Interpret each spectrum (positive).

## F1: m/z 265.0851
{84.0806, 421} (C5H10N+ (loss of C4H7NO5S)); {86.0963, 791} (C5H12N+ (loss of C4H5NO5S)); {98.0596, 262} (C5H8NO+ (loss of C4H9NO4S)); {102.0546, 239} (C4H8NO2+ (loss of C5H9NO3S)); {104.0521, 674} (C4H10NS+ (loss of C5H7NO5)); {112.0376, 132}; {125.0646, 134}; {126.0530, 386}; {129.1023, 399} (C6H13N2O+ (loss of C3H4O4S)); {130.0856, 484} (C6H12NO2+ (loss of C3H5NO3S)); {133.0310, 873} (C5H9O2S+ (loss of C4H8N2O3)); {135.0271, 128}; {136.0629, 325}; {144.0674, 291}; {147.1141, 533}; {150.0576, 408} (C5H12NO2S+ (loss of C4H5NO3)); {154.0494, 570} (C7H8NO3+ (loss of C2H9NO2S)); {157.1340, 166} (C8H17N2O+ (loss of CO4S)); {171.0764, 333} (C7H11N2O3+ (loss of C2H6O2S)); {226.1557, 217}; {244.1651, 999}; {245.1675, 143}
Assignment: Ion C9H17N2O5S+, likely [M+H]+ of C9H16N2O5S; structure open. Elutes at 27 s.
Possible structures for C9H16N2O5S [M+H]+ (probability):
  CSCCC(NC(=O)CC(N)C(=O)O)C(=O)O: 0.14
  something else: 0.86

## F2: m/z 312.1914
{84.0436, 45} (C4H6NO+); {84.0798, 34}; {91.0570, 34}; {107.0625, 34}; {110.0694, 67}; {116.0691, 158} (C5H10NO2+ (loss of C10H16N2O2)); {123.0401, 61} (C2H7N2O4+ (loss of C13H19N)); {130.0841, 50}; {136.0750, 164} (C8H10NO+ (loss of C7H16N2O3)); {147.0445, 54} (C9H7O2+ (loss of C6H19N3O2)); {165.0568, 60}; {169.1366, 31}; {182.0826, 41}; {195.0741, 32}; {197.1245, 35}; {213.0869, 36}; {213.1222, 999} (C10H17N2O3+ (loss of C5H9NO)); {214.1270, 127}; {231.1156, 43}
Assignment: [M+H]+ of C15H25N3O4; probably Val-pro-pro, CC(C)C(N)C(=O)N1CCCC1C(=O)N1CCCC1C(=O)O or a near isomer. Elutes at 27 s.
Possible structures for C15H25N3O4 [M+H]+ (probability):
  Val-pro-pro, CC(C)C(N)C(=O)N1CCCC1C(=O)N1CCCC1C(=O)O: 0.79
  something else: 0.21

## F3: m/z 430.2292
{86.0966, 91} (C5H12N+); {129.1025, 55} (C6H13N2O+); {141.0995, 86}; {148.0593, 68} (C5H10NO4+); {157.0957, 222} (C7H13N2O2+); {169.1353, 61}; {183.1118, 200} (C9H15N2O2+); {185.0918, 203} (C8H13N2O3+); {197.1286, 84} (C10H17N2O2+); {203.1021, 999} (C8H15N2O4+); {204.1056, 103}; {211.1072, 88} (C10H15N2O3+); {213.0886, 61}; {217.0827, 48} (C8H13N2O5+); {228.1327, 77} (C10H18N3O3+); {235.0919, 261} (C8H15N2O6+ (loss of C10H17N3O)); {241.0800, 176}; {283.0926, 169} (C12H15N2O6+ (loss of C6H17N3O)); {296.1226, 58} (C13H18N3O5+ (loss of C5H14N2O2)); {300.1199, 114}; {332.1445, 516} (C13H22N3O7+ (loss of C5H10N2)); {333.1464, 89}
Assignment: Tentative composition C18H32N5O7+. Elutes at 29 s.

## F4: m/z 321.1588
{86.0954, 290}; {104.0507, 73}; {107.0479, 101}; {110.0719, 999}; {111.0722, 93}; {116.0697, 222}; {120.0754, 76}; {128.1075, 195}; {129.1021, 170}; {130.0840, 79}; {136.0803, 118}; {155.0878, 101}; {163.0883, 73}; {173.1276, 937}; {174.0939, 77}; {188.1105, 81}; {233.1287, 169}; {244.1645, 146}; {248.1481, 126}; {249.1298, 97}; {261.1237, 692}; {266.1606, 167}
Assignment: Low-mass fragments fit 128.1075 C7H14NO+, 116.0697 C5H10NO2+, 86.0954 C5H12N+. Commonly read as 86.0954 (leucine or isoleucine immonium), though other structures fit. No formula scored well. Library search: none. Elutes at 30 s.

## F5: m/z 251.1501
{98.0624, 53}; {110.0700, 211} (C5H8N3+ (loss of C7H11NO2)); {125.0710, 147} (C6H9N2O+ (loss of C6H10N2O)); {167.1167, 315} (C9H15N2O+ (loss of C3H4N2O)); {178.1317, 76}; {194.1275, 62} (C10H16N3O+ (loss of C2H3NO)); {195.1122, 999} (C10H15N2O2+ (loss of C2H4N2))
Assignment: Ion formula C12H19N4O2+; adduct and structure open. Likely class: Carboxylic acids and derivatives. A better scan would help confirm this. Elutes at 31 s.

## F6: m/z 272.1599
{84.0791, 75}; {110.0719, 71} (C5H8N3+ (loss of C7H14O4)); {112.0865, 52} (C5H10N3+ (loss of C7H12O4)); {120.0759, 83} (C3H10N3O2+ (loss of C9H12O2)); {127.0855, 999} (C6H11N2O+ (loss of C6H11NO3)); {128.0653, 67}; {128.0877, 86}; {138.0503, 60}; {140.0708, 103} (C7H10NO2+ (loss of C5H12N2O2)); {151.1156, 52}; {154.0720, 68}; {155.0881, 74}; {156.0835, 74}; {163.0881, 56}; {182.9887, 54}; {199.1090, 53}; {209.1282, 191} (C11H17N2O2+ (loss of CH5NO2)); {215.1381, 769} (C10H19N2O3+ (loss of C2H3NO)); {216.1423, 208}; {227.1164, 66}; {249.1366, 73}; {255.1337, 110} (C12H19N2O4+ (loss of NH3))
Assignment: Tentative composition C12H22N3O4+. Elutes at 33 s.
Possible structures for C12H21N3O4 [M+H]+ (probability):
  Gly-Pro-Val, CC(C)C(NC(=O)C1CCCN1C(=O)CN)C(=O)O: 0.14
  something else: 0.86

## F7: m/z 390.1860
{84.0440, 102} (C4H6NO+); {86.0955, 172} (C5H12N+); {102.0550, 281} (C4H8NO2+); {120.0801, 414} (C8H10N+); {130.0497, 388} (C5H8NO3+); {136.0623, 140}; {148.0597, 418} (C5H10NO4+); {152.0561, 221} (C4H10NO5+); {166.0866, 173} (C9H12NO2+); {167.0812, 106} (C8H11N2O2+); {181.0950, 159}; {187.1060, 166} (C8H15N2O3+); {195.0770, 112} (C9H11N2O3+ (loss of C7H17NO5)); {209.0910, 315} (C10H13N2O3+ (loss of C6H15NO5)); {213.0885, 170}; {215.1382, 999} (C10H19N2O3+ (loss of C6H9NO5)); {216.1419, 165}; {227.1054, 166} (C15H15O2+ (loss of CH13N3O6)); {241.0808, 701} (C10H13N2O5+ (loss of C6H15NO3)); {243.1346, 206} (C11H19N2O4+ (loss of C5H9NO4)); {259.0917, 636} (C10H15N2O6+ (loss of C6H13NO2)); {260.0965, 198}
Assignment: [M+H]+ of C16H27N3O8; a weak lead is Leu-Glu-Glu, CC(C)CC(N)C(=O)NC(CCC(=O)O)C(=O)NC(CCC(=O)O)C(=O)O or something close to it. Elutes at 35 s.
Possible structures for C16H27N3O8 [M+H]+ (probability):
  Leu-Glu-Glu, CC(C)CC(N)C(=O)NC(CCC(=O)O)C(=O)NC(CCC(=O)O)C(=O)O: 0.07
  Ile-Glu-Glu, CCC(C)C(N)C(=O)NC(CCC(=O)O)C(=O)NC(CCC(=O)O)C(=O)O: 0.05
  something else: 0.88

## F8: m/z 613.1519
{97.0290, 447} (C5H5O2+); {116.0715, 69} (C5H10NO2+); {136.0614, 999}; {137.0631, 93}; {148.0595, 143} (C5H10NO4+); {152.0557, 330}; {197.1284, 78}; {201.1245, 105}; {203.1007, 78}; {215.1359, 110}; {229.1169, 110}; {250.0962, 130}; {268.1018, 113}; {341.2212, 73} (C17H25N8+); {347.0243, 70}; {348.0696, 508}; {366.1602, 197}; {367.1779, 74}; {462.1027, 389}; {463.1100, 74}; {492.2472, 69}; {610.3073, 75}
Assignment: Ion C20H26N10O11P+, likely [M+H]+ of C20H25N10O11P; structure open. A better scan would help confirm this. Elutes at 37 s.
Possible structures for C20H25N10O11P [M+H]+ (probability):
  Nc1nc2c(ncn2C2OC(COP(=O)(O)OC3C(CO)OC(n4cnc5c(N)ncnc54)C3O)C(O)C2O)c(=O)[nH]1: 0.14
  Nc1nc2c(ncn2C2OC(CO)C(O)C2OP(=O)(O)OCC2OC(n3cnc4c(N)ncnc43)C(O)C2O)c(=O)[nH]1: 0.10
  Nc1nc2c(ncn2C2OC(CO)C(OP(=O)(O)OCC3OC(n4cnc5c(N)ncnc54)C(O)C3O)C2O)c(=O)[nH]1: 0.06
  COC1OC(n2cnc3c(=O)[nH]c(N)nc32)C(O)C1OP(=O)(O)OCC1OC(n2cnc3c(N)ncnc32)C(O)C1O: 0.03
  COC1OC(n2cnc3c(N)ncnc32)C(O)C1OP(=O)(O)OCC1OC(n2cnc3c(=O)[nH]c(N)nc32)C(O)C1O: 0.03
  something else: 0.64

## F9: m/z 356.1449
{84.0440, 258} (C4H6NO+); {91.0724, 51}; {101.0694, 56} (C4H9N2O+); {102.0522, 125}; {120.0787, 58}; {129.1026, 91} (C6H13N2O+); {130.0486, 87} (C5H8NO3+); {136.0719, 73} (C3H10N3O3+); {141.1038, 111}; {156.0733, 76}; {167.0844, 91} (C13H11+ (loss of C2H11N3O7)); {173.0918, 91} (C7H13N2O3+ (loss of C8H9NO4)); {181.0969, 999} (C9H13N2O2+ (loss of C6H9NO5)); {182.1000, 61}; {183.1542, 156}; {209.0921, 250} (C10H13N2O3+ (loss of C5H9NO4)); {210.0942, 55}; {223.1114, 61}; {227.1010, 53} (C10H15N2O4+ (loss of C5H7NO3)); {228.1469, 52}; {245.1119, 139} (C10H17N2O5+ (loss of C5H5NO2)); {257.0948, 68}
Assignment: Tentative composition C15H22N3O7+. Elutes at 38 s.

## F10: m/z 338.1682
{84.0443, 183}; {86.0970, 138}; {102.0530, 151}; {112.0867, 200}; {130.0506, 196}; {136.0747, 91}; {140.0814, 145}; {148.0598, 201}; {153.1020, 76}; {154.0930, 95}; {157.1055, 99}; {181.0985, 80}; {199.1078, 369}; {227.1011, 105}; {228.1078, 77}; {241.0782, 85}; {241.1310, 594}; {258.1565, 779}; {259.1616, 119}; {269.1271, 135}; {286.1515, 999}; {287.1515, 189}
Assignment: Low-mass fragments fit 86.0970 C5H12N+, 84.0443 C4H6NO+. Commonly read as 84.0443 (glutamate or glutamine fragment), though other structures fit. No formula scored well. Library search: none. Elutes at 43 s.

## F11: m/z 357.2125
{84.0440, 40}; {86.0971, 43} (C5H12N+); {129.1005, 113} (C6H13N2O+); {130.0498, 291} (C5H8NO3+); {130.0899, 47}; {141.1010, 56} (C7H13N2O+); {147.0770, 470} (C5H11N2O3+); {148.0771, 83}; {169.0952, 46}; {169.1327, 30}; {181.0952, 38}; {183.1489, 117} (C10H19N2O+ (loss of C6H10N2O4)); {211.1065, 53} (C10H15N2O3+ (loss of C6H14N2O2)); {226.1173, 32}; {227.1030, 145} (C10H15N2O4+ (loss of C6H14N2O)); {244.1299, 999}; {245.1297, 118} (C14H17N2O2+ (loss of C2H12N2O3)); {339.1999, 31}; {357.2118, 51} (C16H29N4O5+ precursor)
Assignment: [M+H]+ of C16H28N4O5; a weak lead is Ile-Pro-Gln, CCC(C)C(N)C(=O)N1CCCC1C(=O)NC(CCC(N)=O)C(=O)O or something close to it. Elutes at 44 s.
Possible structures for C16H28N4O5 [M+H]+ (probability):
  Ile-Pro-Gln, CCC(C)C(N)C(=O)N1CCCC1C(=O)NC(CCC(N)=O)C(=O)O: 0.38
  Leu-Pro-Gln, CC(C)CC(N)C(=O)N1CCCC1C(=O)NC(CCC(N)=O)C(=O)O: 0.20
  something else: 0.42

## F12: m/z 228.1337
{84.0443, 58} (C4H6NO+ (loss of C6H12N2O2)); {84.0854, 52}; {85.0369, 252}; {86.0465, 31}; {86.0971, 67} (C5H12N+ (loss of C5H6N2O3)); {87.1000, 47}; {96.0795, 136} (C6H10N+ (loss of C4H8N2O3)); {112.0712, 48}; {113.0342, 145} (C4H5N2O2+ (loss of C6H13NO)); {113.1055, 901}; {114.1082, 98}; {125.0693, 149} (C6H9N2O+ (loss of C4H9NO2)); {141.1015, 999} (C7H13N2O+ (loss of C3H5NO2)); {142.1012, 136}; {142.1469, 36}; {153.0979, 42}; {166.0825, 43}; {169.0944, 91}; {181.0956, 156} (C9H13N2O2+ (loss of CH5NO)); {211.1039, 223}
Assignment: Ion C10H18N3O3+, likely [M+H]+ of C10H17N3O3; structure open. Likely class: Carboxylic acids and derivatives. A better scan would help confirm this. Elutes at 46 s.
Possible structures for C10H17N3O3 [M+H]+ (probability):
  CC(C)CC1NC(=O)C(CC(N)=O)NC1=O: 0.12
  Cordycedipeptide A, CCC(C)C1NC(=O)C(CC(N)=O)NC1=O: 0.12
  something else: 0.76

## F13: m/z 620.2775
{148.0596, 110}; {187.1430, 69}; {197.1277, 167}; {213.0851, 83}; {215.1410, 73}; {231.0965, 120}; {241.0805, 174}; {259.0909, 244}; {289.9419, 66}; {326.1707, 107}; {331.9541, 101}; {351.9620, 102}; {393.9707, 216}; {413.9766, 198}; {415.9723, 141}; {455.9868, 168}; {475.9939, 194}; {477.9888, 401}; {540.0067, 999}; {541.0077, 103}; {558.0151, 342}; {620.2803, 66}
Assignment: Ion C25H42N5O13+, likely [M+H]+ of C25H41N5O13; structure open. Some main peaks are unassigned, so the spectrum may be mixed. Elutes at 47 s.

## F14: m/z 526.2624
{110.0701, 720} (C5H8N3+); {129.1022, 78} (C6H13N2O+); {147.0788, 73}; {156.0784, 168}; {181.1057, 104} (C7H17O5+); {183.1444, 68}; {187.0693, 70}; {195.1130, 83} (C10H15N2O2+); {209.1017, 212}; {227.1151, 999}; {228.1120, 112} (C13H14N3O+); {244.1269, 71}; {244.1574, 139}; {268.0837, 75}; {341.2173, 73}; {391.2061, 123}; {397.2149, 78}; {409.2162, 131} (C18H29N6O5+ (loss of C4H7NO3)); {437.2127, 155} (C19H29N6O6+ (loss of C3H7NO2)); {455.2165, 120}; {508.2472, 190} (C22H34N7O7+ (loss of H2O)); {526.2625, 282} (C22H36N7O8+ precursor)
Assignment: Ion C22H36N7O8+, likely [M+H]+ of C22H35N7O8; structure open. A better scan would help confirm this. Elutes at 48 s.
Possible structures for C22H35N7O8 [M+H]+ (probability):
  CCC(C)C(NC(=O)CNC(=O)C(N)CCC(=O)O)C(=O)NC(Cc1cnc[nH]1)C(=O)NC(C)C(=O)O (in silico): 0.11
  CC(C)CC(NC(=O)CNC(=O)C(N)CCC(=O)O)C(=O)NC(Cc1cnc[nH]1)C(=O)NC(C)C(=O)O: 0.06
  something else: 0.83

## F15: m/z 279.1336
{81.0706, 47} (C6H9+ (loss of C8H10N2O4)); {91.0535, 382} (C7H7+ (loss of C7H12N2O4)); {110.0734, 121}; {114.0543, 77} (C5H8NO2+ (loss of C9H11NO2)); {116.0699, 424} (C5H10NO2+ (loss of C9H9NO2)); {118.0658, 79} (C8H8N+ (loss of C6H11NO4)); {119.0492, 282} (C8H7O+ (loss of C6H12N2O3)); {126.0925, 48}; {129.0700, 53} (C10H9+ (loss of C4H10N2O4)); {129.0971, 55}; {136.0749, 999} (C8H10NO+ (loss of C6H9NO3)); {137.0795, 136}; {152.9939, 46}; {165.0765, 57}; {181.0723, 91}; {185.1050, 63}; {190.0587, 82}; {195.1115, 62} (C10H15N2O2+ (loss of C4H4O2)); {224.0621, 47}; {230.0266, 48}; {235.0732, 67}; {260.1540, 55}
Assignment: [M+H]+ of C14H18N2O4; a weak lead is tyrosyl-proline, NC(Cc1ccc(O)cc1)C(=O)N1CCCC1C(=O)O or something close to it. Likely class: Carboxylic acids and derivatives. Elutes at 50 s.
Possible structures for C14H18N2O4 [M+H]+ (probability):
  tyrosyl-proline, NC(Cc1ccc(O)cc1)C(=O)N1CCCC1C(=O)O: 0.45
  something else: 0.55

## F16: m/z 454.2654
{129.1006, 274}; {169.1318, 47}; {215.1377, 999} (C10H19N2O3+); {216.1415, 97}; {240.1361, 108}; {254.1495, 76} (C12H20N3O3+); {337.1857, 36}; {454.2636, 102} (C21H36N5O6+ precursor)
Assignment: Ion C21H36N5O6+, likely [M+H]+ of C21H35N5O6; structure open. Likely class: Polypeptides. A better scan would help confirm this. Elutes at 51 s.
Possible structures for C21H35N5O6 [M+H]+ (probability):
  CC(C)C(NC(=O)C1CCCN1C(=O)C(CCCCN)NC(=O)C1CCC(=O)N1)C(=O)O (in silico): 0.20
  something else: 0.80

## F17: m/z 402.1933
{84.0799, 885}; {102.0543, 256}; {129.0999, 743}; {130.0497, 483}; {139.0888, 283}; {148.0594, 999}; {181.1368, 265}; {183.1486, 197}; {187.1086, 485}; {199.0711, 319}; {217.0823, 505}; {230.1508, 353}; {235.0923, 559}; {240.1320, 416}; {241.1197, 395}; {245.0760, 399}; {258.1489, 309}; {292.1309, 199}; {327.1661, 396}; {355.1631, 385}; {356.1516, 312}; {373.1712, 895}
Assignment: Losses from the precursor: C2H6O to 356.1516. Low-mass fragments fit 130.0497 C5H8NO3+, 102.0543 C4H8NO2+, 84.0799 C5H10N+. Commonly read as 84.0799 (lysine or pipecolate immonium), though other structures fit. No formula scored well. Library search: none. Elutes at 52 s.

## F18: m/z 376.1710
{84.0437, 170} (C4H6NO+); {86.0962, 172} (C5H12N+); {102.0557, 179} (C4H8NO2+); {132.1018, 353} (C6H14NO2+); {136.0403, 85} (C7H6NO2+); {141.1002, 136}; {154.0501, 99} (C7H8NO3+); {155.0814, 89} (C7H11N2O2+); {156.1023, 95} (C8H14NO2+); {166.0862, 210} (C9H12NO2+); {181.0607, 999} (C8H9N2O3+ (loss of C7H17NO5)); {182.0445, 140} (C8H8NO4+ (loss of C7H18N2O4)); {183.1125, 120} (C9H15N2O2+ (loss of C6H11NO6)); {187.1081, 96} (C8H15N2O3+ (loss of C7H11NO5)); {199.0712, 566} (C8H11N2O4+ (loss of C7H15NO4)); {201.1228, 414} (C9H17N2O3+ (loss of C6H9NO5)); {212.0927, 137} (C10H14NO4+ (loss of C5H12N2O4)); {217.0834, 188}; {227.0676, 215}; {245.0790, 131} (C14H13O4+ (loss of CH13N3O4)); {247.1294, 208} (C10H19N2O5+ (loss of C5H7NO3)); {294.1413, 87}
Assignment: [M+H]+ of C15H25N3O8; a weak lead is Glu-Asp-Leu, CC(C)CC(NC(=O)C(CC(=O)O)NC(=O)C(N)CCC(=O)O)C(=O)O or something close to it. Likely class: Polypeptides. Elutes at 55 s.
Possible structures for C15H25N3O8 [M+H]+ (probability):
  Glu-Asp-Leu, CC(C)CC(NC(=O)C(CC(=O)O)NC(=O)C(N)CCC(=O)O)C(=O)O: 0.18
  Glu-Asp-Ile, CCC(C)C(NC(=O)C(CC(=O)O)NC(=O)C(N)CCC(=O)O)C(=O)O: 0.08
  something else: 0.74

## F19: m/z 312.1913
{87.1040, 78}; {110.0681, 107}; {113.1225, 78}; {114.0530, 85}; {116.0052, 61}; {116.0698, 472} (C5H10NO2+ (loss of C10H16N2O2)); {117.0665, 68} (C4H9N2O2+ (loss of C11H17NO2)); {118.0363, 53}; {129.1041, 82}; {138.1061, 56}; {153.0637, 60}; {165.0719, 52}; {169.1339, 999} (C9H17N2O+ (loss of C6H9NO3)); {170.1365, 72}; {194.0244, 52}; {197.1343, 150}; {209.1293, 114} (C11H17N2O2+ (loss of C4H9NO2)); {213.1225, 290} (C10H17N2O3+ (loss of C5H9NO)); {215.1315, 118}; {217.0824, 90}; {245.0733, 61}; {261.1288, 54}
Assignment: Tentative composition C15H26N3O4+. Likely class: Carboxylic acids and derivatives. Elutes at 56 s.
Possible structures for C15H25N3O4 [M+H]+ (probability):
  Val-pro-pro, CC(C)C(N)C(=O)N1CCCC1C(=O)N1CCCC1C(=O)O: 0.18
  Pro-Val-Pro, CC(C)C(NC(=O)C1CCCN1)C(=O)N1CCCC1C(=O)O: 0.07
  something else: 0.75

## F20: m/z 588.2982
{187.1077, 999} (C8H15N2O3+); {188.1103, 73}; {200.0544, 46}; {202.0818, 236}; {203.0686, 78}; {257.1204, 67}; {258.1102, 46}; {259.1037, 53}; {268.0940, 133}; {269.0933, 48}; {285.1191, 408}; {286.1042, 377}; {286.1769, 72}; {287.1089, 63}; {303.1308, 261}; {304.1154, 147}; {357.1815, 105}; {358.1656, 52} (C9H24N7O8+); {375.1881, 197}; {384.1866, 89}; {385.1705, 175} (C16H25N4O7+); {403.1869, 67} (C21H27N2O6+ (loss of C3H15N5O4))
Assignment: Tentative composition C24H42N7O10+. Elutes at 56 s.

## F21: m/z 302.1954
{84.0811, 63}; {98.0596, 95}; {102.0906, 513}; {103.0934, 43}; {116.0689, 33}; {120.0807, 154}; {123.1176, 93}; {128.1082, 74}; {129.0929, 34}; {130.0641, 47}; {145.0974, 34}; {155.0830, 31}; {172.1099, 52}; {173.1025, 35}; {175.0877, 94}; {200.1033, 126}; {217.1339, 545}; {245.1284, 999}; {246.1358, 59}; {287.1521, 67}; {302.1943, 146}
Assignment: Ion formula C15H28NO5+; adduct and structure open. A better scan would help confirm this. Some main peaks are unassigned, so the spectrum may be mixed. Elutes at 61 s.

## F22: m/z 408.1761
{118.0650, 34}; {136.0755, 68} (C8H10NO+); {146.0586, 185} (C9H8NO+); {159.0890, 47}; {170.0580, 52}; {188.0699, 999} (C11H10NO2+); {189.0737, 140}; {205.0955, 86} (C11H13N2O2+); {245.1118, 131} (C10H17N2O5+ (loss of C9H9NO2))
Assignment: [M+H]+ of C19H25N3O7; a weak lead is Tyr-Pro-Glu, NC(Cc1ccc(O)cc1)C(=O)N1CCCC1C(=O)NC(CCC(=O)O)C(=O)O or something close to it. A better scan would help confirm this. Elutes at 61 s.
Possible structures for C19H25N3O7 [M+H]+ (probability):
  Tyr-Pro-Glu, NC(Cc1ccc(O)cc1)C(=O)N1CCCC1C(=O)NC(CCC(=O)O)C(=O)O: 0.61
  something else: 0.39

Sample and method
Organism: Staphylococcus aureus
MS platform: impact
Strain: TCH1516
Time: 4.0 h
Method: positive polarity, MS2
Medium: RPMI + 10% LB
Study: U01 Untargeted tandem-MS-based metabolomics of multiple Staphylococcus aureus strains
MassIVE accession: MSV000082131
